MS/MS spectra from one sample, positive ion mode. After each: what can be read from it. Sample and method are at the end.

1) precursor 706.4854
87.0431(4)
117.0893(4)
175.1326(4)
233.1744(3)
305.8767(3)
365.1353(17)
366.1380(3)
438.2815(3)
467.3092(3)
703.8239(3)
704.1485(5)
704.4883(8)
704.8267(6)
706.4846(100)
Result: By mass alone: 87.0431 C4H7O2+. Formula: undetermined. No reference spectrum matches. tR 10.5 min.

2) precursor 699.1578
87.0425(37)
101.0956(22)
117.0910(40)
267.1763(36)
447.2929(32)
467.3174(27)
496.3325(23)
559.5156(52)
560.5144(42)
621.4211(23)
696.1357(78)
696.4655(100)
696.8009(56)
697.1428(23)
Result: By mass alone: 117.0910 C6H13O2+. Formula: undetermined. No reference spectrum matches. tR 10.5 min.

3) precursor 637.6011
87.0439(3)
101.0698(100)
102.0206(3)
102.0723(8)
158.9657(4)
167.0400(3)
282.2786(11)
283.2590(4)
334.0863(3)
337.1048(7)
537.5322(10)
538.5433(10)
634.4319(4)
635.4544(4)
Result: Likely inorganic or metal-containing ion. A better scan would help confirm this. Estimated probability 0.75. tR 10.5 min.

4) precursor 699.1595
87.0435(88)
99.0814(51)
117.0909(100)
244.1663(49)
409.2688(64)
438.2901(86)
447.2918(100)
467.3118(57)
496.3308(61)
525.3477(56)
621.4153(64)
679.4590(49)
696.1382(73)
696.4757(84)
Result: By mass alone: 87.0435 C4H7O2+. Formula: undetermined. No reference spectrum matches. tR 10.5 min.

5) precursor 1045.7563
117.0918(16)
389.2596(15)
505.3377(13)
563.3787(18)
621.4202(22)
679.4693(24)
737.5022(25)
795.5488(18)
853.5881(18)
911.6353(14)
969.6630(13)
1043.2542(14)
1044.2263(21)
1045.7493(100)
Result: By mass alone: 117.0918 C6H13O2+. Formula: undetermined. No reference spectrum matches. tR 10.6 min.

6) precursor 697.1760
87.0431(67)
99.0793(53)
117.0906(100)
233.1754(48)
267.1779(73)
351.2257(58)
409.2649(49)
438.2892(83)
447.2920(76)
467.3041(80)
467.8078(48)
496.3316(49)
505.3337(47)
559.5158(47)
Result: By mass alone: 87.0431 C4H7O2+. Formula: undetermined. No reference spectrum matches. tR 10.6 min.

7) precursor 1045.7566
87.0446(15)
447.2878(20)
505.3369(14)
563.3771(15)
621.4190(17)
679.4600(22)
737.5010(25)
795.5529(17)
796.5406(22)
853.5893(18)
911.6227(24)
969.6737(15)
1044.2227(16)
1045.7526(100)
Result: By mass alone: 87.0446 C4H7O2+. Formula: undetermined. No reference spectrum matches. tR 10.6 min.

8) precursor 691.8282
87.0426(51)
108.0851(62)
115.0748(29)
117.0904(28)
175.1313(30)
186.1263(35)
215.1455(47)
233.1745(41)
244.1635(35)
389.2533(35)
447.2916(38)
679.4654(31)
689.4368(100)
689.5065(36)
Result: Formula: undetermined. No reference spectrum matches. tR 10.6 min.

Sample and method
Sample origin: Homo sapiens
Acquired on: maXis
Study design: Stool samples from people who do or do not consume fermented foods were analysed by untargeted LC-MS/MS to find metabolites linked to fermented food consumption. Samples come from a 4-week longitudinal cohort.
Material: feces
Title: Danone fermentation study
